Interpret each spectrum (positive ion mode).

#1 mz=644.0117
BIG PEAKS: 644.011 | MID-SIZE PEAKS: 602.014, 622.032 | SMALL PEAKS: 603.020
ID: Likely inorganic or metal-containing ion. A better scan would help confirm this. Confidence 0.51. Observed at 4 s.

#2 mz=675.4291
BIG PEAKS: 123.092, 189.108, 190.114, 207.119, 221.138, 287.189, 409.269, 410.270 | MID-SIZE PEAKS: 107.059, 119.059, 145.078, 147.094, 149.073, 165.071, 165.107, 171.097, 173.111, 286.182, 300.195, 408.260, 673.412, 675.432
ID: Small ions: 123.092 C7H11N2+. No formula scored well. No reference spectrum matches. Observed at 236 s.

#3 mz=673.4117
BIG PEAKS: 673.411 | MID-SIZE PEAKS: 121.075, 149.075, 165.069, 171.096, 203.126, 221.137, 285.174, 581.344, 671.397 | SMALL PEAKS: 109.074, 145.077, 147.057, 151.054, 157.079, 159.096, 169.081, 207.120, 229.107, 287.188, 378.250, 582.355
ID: Ranked ion formulas (unconfirmed): C34H61N2O9S+ (score 0.09, explains 95%). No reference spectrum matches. Observed at 274 s.

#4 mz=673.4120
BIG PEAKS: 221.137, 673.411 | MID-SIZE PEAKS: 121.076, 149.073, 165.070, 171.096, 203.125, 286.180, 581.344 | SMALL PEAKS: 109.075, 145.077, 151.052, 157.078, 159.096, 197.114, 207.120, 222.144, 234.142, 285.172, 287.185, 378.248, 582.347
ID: Losses from the precursor: C3H9NO2 to 582.347. Small ions: 121.076 C7H9N2+. No formula scored well. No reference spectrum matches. Observed at 276 s.

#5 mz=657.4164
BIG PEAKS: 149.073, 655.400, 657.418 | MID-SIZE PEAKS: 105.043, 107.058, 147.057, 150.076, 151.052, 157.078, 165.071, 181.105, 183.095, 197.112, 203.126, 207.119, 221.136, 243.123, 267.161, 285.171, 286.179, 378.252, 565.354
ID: No formula scored well. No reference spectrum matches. Observed at 304 s.

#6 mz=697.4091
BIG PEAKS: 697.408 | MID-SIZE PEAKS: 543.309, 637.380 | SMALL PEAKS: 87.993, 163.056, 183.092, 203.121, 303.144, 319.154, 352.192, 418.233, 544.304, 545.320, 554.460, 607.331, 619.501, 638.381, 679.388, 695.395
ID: Best ion formula, uncertain: C37H58N2NaO9+. Confidence 0.64. Observed at 366 s.
Assigned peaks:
- 183.092: C12H11N2+
- 418.233: C25H33NNaO3+
- 544.304: C34H42NO5+
- 607.331: C33H48N2NaO7+
- 637.380: C35H54N2NaO7+
- 679.388: C37H56N2NaO8+
- 697.408: precursor

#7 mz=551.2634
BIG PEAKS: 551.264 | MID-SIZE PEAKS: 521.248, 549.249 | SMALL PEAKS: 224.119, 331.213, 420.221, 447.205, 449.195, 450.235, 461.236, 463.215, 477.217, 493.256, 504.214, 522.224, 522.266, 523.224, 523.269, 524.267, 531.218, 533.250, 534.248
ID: Losses from the precursor: H2O to 533.250, C2H4 to 523.224, CH2O to 521.248. No formula scored well. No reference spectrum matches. Observed at 375 s.

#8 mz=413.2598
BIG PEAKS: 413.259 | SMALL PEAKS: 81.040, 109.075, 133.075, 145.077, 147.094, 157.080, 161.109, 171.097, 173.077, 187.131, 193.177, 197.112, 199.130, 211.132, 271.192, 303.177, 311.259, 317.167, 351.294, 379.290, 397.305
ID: Best ion formula, uncertain: C26H34N2NaO+. Another ion of the same compound would help confirm this. Observed at 378 s.

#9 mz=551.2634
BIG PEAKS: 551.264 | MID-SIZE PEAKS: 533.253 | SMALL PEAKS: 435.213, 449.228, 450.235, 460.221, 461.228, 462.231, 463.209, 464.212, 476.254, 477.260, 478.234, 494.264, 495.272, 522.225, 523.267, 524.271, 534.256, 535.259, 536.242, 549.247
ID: Ranked ion formulas (unconfirmed): C27H39N2O10+ (score 0.33, explains 84%). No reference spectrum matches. Observed at 385 s.

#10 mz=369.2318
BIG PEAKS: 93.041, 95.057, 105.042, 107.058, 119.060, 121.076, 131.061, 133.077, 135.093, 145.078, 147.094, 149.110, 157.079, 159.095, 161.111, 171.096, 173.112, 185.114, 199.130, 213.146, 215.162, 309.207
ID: Losses from the precursor: C2H4O2 to 309.207. No formula scored well. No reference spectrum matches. Observed at 386 s.

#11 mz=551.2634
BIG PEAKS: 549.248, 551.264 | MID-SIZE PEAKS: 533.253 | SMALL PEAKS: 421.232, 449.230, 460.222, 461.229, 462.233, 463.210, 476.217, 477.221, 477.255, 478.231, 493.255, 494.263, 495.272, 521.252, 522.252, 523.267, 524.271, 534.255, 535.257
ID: Ranked ion formulas (unconfirmed): C27H39N2O10+ (score 0.54, explains 90%); C30H40NaO8+ (score 0.19, explains 87%). If right, neutral C27H38N2O10, [M+H]+. Under C27H39N2O10+: fragments: 533.253 C27H37N2O9+, 523.267 C26H39N2O9+, 521.252 C26H37N2O9+, 495.272 C25H39N2O8+, 463.210 C23H31N2O8+, 461.229 C24H33N2O7+. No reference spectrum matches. Observed at 387 s.

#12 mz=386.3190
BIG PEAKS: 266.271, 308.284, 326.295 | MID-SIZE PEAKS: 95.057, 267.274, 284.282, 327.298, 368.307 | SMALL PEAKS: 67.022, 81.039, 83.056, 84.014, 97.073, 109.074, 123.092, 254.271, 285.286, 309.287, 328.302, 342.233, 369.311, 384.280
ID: Losses from the precursor: H2O to 368.307. Ranked ion formulas (unconfirmed): C24H40N3O+ (score 0.69, explains 56%). If right, neutral C24H39N3O, [M+H]+. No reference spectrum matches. Observed at 389 s.

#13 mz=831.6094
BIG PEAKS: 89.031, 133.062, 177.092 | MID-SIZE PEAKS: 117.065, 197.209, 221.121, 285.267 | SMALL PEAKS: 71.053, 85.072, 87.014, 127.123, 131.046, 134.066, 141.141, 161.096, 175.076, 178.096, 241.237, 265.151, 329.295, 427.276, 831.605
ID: Small ions: 127.123 C7H15N2+, 117.065 C4H9N2O2+. No formula scored well. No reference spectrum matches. Observed at 396 s.

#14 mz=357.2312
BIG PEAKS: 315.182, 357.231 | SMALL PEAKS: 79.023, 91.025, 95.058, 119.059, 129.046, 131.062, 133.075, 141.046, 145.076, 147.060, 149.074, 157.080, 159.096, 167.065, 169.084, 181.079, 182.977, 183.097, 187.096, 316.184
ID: [M+H]+ of C20H28N4O2, probably Rolofylline, CCCn1c(=O)c2nc(C34CC5CC(CC3C5)C4)[nH]c2n(CCC)c1=O. Confidence 0.81. Observed at 399 s.
Assigned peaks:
- 129.046: C8H5N2+
- 133.075: C8H9N2+
- 145.076: C9H9N2+
- 187.096: C10H11N4+
- 315.182: C17H23N4O2+
- 357.231: precursor
Possible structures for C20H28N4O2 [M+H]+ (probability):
- Rolofylline, CCCn1c(=O)c2nc(C34CC5CC(CC3C5)C4)[nH]c2n(CCC)c1=O: 0.81
- something else: 0.19

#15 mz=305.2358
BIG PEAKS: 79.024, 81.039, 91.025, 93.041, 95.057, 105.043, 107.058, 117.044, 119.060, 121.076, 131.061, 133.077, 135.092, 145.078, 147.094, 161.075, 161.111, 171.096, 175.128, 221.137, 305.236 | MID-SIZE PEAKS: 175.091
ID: No formula scored well. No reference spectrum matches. Observed at 401 s.

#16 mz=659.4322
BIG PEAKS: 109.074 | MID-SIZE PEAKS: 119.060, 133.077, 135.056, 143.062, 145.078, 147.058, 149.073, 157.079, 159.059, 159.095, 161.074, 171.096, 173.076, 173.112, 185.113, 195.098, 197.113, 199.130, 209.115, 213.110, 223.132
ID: Best ion formula, uncertain: C42H59O6+. Another ion of the same compound would help confirm this. Much of the strong signal is not assigned to this ion. Observed at 407 s.

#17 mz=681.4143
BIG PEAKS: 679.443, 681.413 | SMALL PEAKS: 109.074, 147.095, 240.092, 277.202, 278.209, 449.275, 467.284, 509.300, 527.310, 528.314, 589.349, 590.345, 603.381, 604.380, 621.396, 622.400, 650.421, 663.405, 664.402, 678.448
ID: Ion formula C42H58NaO6+; adduct and structure open. A better scan would help confirm this. Observed at 408 s.

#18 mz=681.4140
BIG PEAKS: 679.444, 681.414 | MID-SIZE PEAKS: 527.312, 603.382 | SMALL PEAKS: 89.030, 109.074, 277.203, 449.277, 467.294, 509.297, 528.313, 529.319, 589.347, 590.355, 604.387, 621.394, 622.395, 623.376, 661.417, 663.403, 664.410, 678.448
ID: Ion formula C42H58NaO6+; adduct and structure open. A better scan would help confirm this. Observed at 410 s.

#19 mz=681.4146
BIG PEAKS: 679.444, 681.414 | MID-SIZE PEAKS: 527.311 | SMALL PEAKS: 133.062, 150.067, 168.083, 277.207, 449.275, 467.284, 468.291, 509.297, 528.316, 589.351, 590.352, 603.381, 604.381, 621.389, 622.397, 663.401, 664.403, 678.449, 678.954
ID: Ion formula C42H58NaO6+; adduct and structure open. A better scan would help confirm this. Observed at 411 s.

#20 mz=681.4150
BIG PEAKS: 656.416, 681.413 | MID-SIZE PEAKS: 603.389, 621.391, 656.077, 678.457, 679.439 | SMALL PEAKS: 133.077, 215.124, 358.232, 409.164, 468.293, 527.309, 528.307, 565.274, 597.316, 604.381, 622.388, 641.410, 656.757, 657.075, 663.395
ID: Best ion formula, uncertain: C42H58NaO6+. A better scan would help confirm this. Observed at 416 s.

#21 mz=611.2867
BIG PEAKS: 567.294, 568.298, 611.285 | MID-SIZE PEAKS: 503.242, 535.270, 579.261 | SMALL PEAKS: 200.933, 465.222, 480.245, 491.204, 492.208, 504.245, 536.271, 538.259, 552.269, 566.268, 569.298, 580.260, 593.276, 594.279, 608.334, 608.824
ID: C35H39N4O6+; most likely C35H38N4O6 as [M+H]+. No structure assigned. Class: Tetrapyrroles and derivatives. Confidence 0.87. Observed at 417 s.
Assigned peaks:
- 504.245: C29H34N3O5+
- 535.270: C33H35N4O3+
- 538.259: C34H36NO5+
- 567.294: C34H39N4O4+
- 579.261: C34H35N4O5+
- 593.276: C35H37N4O5+
- 611.285: precursor
Possible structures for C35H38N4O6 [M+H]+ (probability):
- CCC1c2cc3[nH]c4c(c3C)C(=O)C(C(=O)O)c4c3nc(cc4[nH]c(cc(n2)C1C)c(C(C)=O)c4C)C(C)C3CCC(=O)OC: 0.23
- something else: 0.77

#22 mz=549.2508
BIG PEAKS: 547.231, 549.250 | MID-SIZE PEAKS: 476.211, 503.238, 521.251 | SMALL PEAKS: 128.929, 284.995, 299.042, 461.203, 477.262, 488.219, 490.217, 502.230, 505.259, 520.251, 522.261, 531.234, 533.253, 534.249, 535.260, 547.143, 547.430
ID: Best ion formula, uncertain: C30H38NaO8+. Observed at 431 s.

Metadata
Species named by the depositors: Rivulariaceae
Acquired on: maXis
Method: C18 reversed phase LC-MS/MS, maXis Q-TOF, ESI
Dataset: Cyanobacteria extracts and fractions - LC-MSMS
